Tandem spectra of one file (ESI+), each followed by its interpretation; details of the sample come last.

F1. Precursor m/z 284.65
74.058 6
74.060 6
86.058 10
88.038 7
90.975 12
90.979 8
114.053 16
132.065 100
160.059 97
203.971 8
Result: Reads as inorganic or metal-containing ion. This scan alone may not settle the call. Observed at 145 s.

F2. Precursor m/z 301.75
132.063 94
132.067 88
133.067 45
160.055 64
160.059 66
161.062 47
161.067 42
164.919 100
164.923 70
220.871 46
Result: Reads as inorganic or metal-containing ion. This scan alone may not settle the call. Observed at 145 s.

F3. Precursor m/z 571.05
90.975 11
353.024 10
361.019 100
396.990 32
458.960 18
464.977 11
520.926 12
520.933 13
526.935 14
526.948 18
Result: Reads as inorganic or metal-containing ion. This scan alone may not settle the call. Observed at 146 s.

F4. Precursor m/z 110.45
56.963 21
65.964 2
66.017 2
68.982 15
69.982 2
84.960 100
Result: Reads as inorganic or metal-containing ion. Observed at 146 s.

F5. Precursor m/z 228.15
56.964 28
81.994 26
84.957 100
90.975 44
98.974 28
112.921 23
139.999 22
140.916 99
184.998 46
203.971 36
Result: Reads as inorganic or metal-containing ion. Observed at 146 s.

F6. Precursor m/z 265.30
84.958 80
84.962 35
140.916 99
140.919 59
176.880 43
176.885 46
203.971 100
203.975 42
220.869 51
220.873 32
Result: Reads as inorganic or metal-containing ion. Observed at 146 s.

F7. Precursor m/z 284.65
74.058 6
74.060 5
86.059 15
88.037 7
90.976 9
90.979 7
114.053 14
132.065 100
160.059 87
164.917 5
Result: Reads as inorganic or metal-containing ion. This scan alone may not settle the call. Observed at 146 s.

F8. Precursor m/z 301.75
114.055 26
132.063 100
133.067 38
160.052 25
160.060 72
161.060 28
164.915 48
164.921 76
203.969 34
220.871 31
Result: Reads as inorganic or metal-containing ion. This scan alone may not settle the call. Observed at 146 s.

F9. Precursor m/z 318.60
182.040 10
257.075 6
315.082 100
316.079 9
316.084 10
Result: Reads as inorganic or metal-containing ion. This scan alone may not settle the call. Observed at 146 s.

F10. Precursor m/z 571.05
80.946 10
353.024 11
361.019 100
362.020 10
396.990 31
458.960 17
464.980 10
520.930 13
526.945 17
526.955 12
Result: Reads as inorganic or metal-containing ion. This scan alone may not settle the call. Observed at 146 s.

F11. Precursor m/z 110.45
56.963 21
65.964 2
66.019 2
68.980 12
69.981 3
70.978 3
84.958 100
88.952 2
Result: Reads as inorganic or metal-containing ion. Observed at 147 s.

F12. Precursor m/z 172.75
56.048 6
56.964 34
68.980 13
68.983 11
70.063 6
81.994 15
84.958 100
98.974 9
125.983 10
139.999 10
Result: Reads as inorganic or metal-containing ion. Observed at 147 s.

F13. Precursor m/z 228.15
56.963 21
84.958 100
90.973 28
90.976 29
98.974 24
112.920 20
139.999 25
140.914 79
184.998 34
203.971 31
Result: Reads as inorganic or metal-containing ion. Observed at 147 s.

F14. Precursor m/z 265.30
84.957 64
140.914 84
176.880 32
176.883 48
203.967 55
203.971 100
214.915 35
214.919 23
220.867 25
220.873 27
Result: Reads as inorganic or metal-containing ion. Observed at 147 s.

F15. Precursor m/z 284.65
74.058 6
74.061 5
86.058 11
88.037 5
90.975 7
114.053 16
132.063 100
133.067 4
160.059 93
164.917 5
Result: Reads as inorganic or metal-containing ion. This scan alone may not settle the call. Observed at 147 s.

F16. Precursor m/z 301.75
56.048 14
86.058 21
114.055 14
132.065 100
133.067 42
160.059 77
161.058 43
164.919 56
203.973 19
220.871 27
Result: Reads as inorganic or metal-containing ion. This scan alone may not settle the call. Observed at 147 s.

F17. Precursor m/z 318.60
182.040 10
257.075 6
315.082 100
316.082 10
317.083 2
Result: Reads as inorganic or metal-containing ion. This scan alone may not settle the call. Observed at 147 s.

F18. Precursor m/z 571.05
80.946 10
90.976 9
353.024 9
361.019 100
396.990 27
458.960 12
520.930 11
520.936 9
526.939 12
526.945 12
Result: Reads as inorganic or metal-containing ion. This scan alone may not settle the call. Observed at 147 s.

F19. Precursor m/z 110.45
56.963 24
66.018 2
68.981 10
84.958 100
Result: Reads as inorganic or metal-containing ion. Observed at 147 s.

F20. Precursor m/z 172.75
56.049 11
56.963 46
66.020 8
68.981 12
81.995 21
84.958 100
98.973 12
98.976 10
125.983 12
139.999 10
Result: Reads as inorganic or metal-containing ion. Observed at 147 s.

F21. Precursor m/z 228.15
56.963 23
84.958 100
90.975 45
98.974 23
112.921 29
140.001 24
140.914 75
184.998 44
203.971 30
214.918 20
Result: Reads as inorganic or metal-containing ion. Observed at 147 s.

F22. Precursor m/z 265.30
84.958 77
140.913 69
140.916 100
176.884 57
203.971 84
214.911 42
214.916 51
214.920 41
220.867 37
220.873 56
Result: Reads as inorganic or metal-containing ion. Observed at 147 s.

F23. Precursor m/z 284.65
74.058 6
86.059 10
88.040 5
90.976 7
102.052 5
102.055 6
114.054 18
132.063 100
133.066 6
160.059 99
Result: Reads as inorganic or metal-containing ion. This scan alone may not settle the call. Observed at 147 s.

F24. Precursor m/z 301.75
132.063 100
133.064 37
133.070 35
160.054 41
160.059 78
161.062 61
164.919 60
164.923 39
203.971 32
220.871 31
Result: Reads as inorganic or metal-containing ion. This scan alone may not settle the call. Observed at 147 s.

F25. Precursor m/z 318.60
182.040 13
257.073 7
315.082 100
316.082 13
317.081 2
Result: Reads as inorganic or metal-containing ion. This scan alone may not settle the call. Observed at 148 s.

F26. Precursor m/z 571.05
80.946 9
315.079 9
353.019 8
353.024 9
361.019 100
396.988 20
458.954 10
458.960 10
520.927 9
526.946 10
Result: Reads as inorganic or metal-containing ion. This scan alone may not settle the call. Observed at 148 s.

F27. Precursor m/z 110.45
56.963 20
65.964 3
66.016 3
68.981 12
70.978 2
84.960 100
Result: Reads as inorganic or metal-containing ion. Observed at 148 s.

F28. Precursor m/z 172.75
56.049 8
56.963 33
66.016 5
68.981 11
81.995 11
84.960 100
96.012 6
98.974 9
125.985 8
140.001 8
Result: Reads as inorganic or metal-containing ion. Observed at 148 s.

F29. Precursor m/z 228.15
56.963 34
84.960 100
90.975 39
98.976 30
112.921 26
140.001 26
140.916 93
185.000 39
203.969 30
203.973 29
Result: Reads as inorganic or metal-containing ion. Observed at 148 s.

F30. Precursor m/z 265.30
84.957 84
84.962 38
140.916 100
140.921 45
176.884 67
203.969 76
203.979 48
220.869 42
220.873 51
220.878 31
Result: Reads as inorganic or metal-containing ion. Observed at 148 s.

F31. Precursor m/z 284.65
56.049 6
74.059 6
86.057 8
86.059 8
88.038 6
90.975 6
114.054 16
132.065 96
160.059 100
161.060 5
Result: Reads as inorganic or metal-containing ion. This scan alone may not settle the call. Observed at 148 s.

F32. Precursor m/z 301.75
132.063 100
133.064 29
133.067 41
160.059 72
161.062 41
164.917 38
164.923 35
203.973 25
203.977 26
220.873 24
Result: Reads as inorganic or metal-containing ion. This scan alone may not settle the call. Observed at 148 s.

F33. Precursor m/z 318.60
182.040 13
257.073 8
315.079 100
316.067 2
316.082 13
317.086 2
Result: Reads as inorganic or metal-containing ion. This scan alone may not settle the call. Observed at 148 s.

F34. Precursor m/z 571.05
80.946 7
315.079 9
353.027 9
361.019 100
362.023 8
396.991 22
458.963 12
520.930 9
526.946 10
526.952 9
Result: Reads as inorganic or metal-containing ion. This scan alone may not settle the call. Observed at 148 s.

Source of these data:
Species named by the depositors: Water
Study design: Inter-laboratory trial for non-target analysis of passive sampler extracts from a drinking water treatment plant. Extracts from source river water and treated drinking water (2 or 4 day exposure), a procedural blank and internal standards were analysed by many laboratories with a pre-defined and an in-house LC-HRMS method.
Material: drinking water passive sampler extract
Method: in-house method, reversed-phase LC-HRMS
Tags: Network
